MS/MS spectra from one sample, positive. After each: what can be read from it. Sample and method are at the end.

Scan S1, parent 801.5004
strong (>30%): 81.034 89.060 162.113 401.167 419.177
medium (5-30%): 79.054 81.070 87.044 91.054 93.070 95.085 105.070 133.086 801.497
By mass alone: 162.113 C7H16NO3+, 105.070 C8H9+, 95.085 C7H11+, 93.070 C7H9+, 91.054 C7H7+, 89.060 C4H9O2+, 87.044 C4H7O2+, 81.070 C6H9+, 81.034 C5H5O+, 79.054 C6H7+. No confident formula. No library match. Retention time: 341 s.

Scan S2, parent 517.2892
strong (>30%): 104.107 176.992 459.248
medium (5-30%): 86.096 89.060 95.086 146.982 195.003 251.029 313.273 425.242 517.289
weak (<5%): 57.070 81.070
By mass alone: 104.107 C5H14NO+, 95.086 C7H11+, 89.060 C4H9O2+, 86.096 C5H12N+. No confident formula. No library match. Retention time: 370 s.

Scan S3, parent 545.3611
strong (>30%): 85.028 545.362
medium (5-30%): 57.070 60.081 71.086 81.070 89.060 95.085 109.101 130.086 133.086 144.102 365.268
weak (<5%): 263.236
Ranked ion formulas (unconfirmed): C28H53N2O6S+, score 0.54. If C28H53N2O6S+: peaks explained: 365.268 C22H37O4+, 263.236 C18H31O+, 144.102 C7H14NO2+, 130.086 C6H12NO2+, 109.101 C8H13+, 95.085 C7H11+, 85.028 C4H5O2+, 81.070 C6H9+, 71.086 C5H11+, 60.081 C3H10N+, 57.070 C4H9+. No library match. Retention time: 374 s.

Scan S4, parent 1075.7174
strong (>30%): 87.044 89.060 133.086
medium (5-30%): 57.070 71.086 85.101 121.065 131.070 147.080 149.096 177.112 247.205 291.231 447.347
By mass alone: 149.096 C10H13O+, 131.070 C6H11O3+, 121.065 C8H9O+, 89.060 C4H9O2+, 87.044 C4H7O2+, 85.101 C6H13+, 71.086 C5H11+, 57.070 C4H9+. No confident formula. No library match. Retention time: 396 s.

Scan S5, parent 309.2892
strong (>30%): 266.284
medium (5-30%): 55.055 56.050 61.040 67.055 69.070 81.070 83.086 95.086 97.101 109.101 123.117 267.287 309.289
Tentatively [(9Z,12Z)-octadeca-9,12-dienyl]urea, CCCCCC=CCC=CCCCCCCCCNC(N)=O or a related isomer (C19H36N2O, [M+H]+). Class: Carboximidic acids and derivatives. Confidence 0.60. Retention time: 431 s.
Candidates for C19H36N2O [M+H]+, with the chance of each: [(9Z,12Z)-octadeca-9,12-dienyl]urea, CCCCCC=CCC=CCCCCCCCCNC(N)=O, p=60%; other, p=40%
Peaks: m/z 55.055 C4H7+; m/z 56.050 C3H6N+; m/z 67.055 C5H7+; m/z 69.070 C5H9+; m/z 81.070 C6H9+; m/z 83.086 C6H11+; m/z 95.086 C7H11+; m/z 97.101 C7H13+; m/z 109.101 C8H13+; m/z 123.117 C9H15+; m/z 266.284 C18H36N+ loss of HNCO; m/z 309.289 C19H37N2O+ (precursor)

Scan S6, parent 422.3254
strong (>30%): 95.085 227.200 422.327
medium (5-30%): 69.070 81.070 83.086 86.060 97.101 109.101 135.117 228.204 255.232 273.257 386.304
Tentative composition C25H44NO4+. Confidence 0.68. Retention time: 477 s.
Peaks: m/z 69.070 C5H9+; m/z 81.070 C6H9+; m/z 83.086 C6H11+; m/z 86.060 C4H8NO+; m/z 95.085 C7H11+; m/z 97.101 C7H13+; m/z 109.101 C8H13+; m/z 135.117 C10H15+; m/z 227.200 C14H27O2+; m/z 255.232 C16H31O2+; m/z 273.257 C20H33+; m/z 386.304 C25H40NO2+ loss of 2 H2O; m/z 422.327 C25H44NO4+ (precursor)

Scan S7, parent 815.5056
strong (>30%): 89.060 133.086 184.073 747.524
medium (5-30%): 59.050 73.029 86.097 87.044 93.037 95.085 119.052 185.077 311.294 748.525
By mass alone: 95.085 C7H11+, 89.060 C4H9O2+, 87.044 C4H7O2+, 86.097 C5H12N+, 73.029 C3H5O2+, 59.050 C3H7O+. No confident formula. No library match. Retention time: 508 s.

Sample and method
Organism: Homo sapiens
Acquired on: Q Exactive
Study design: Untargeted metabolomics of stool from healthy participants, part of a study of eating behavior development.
Extract: ethanol-water (9:1)
Material: stool
Clinical group: healthy
Method: C18 RP-UHPLC, Q Exactive, positive mode
Title: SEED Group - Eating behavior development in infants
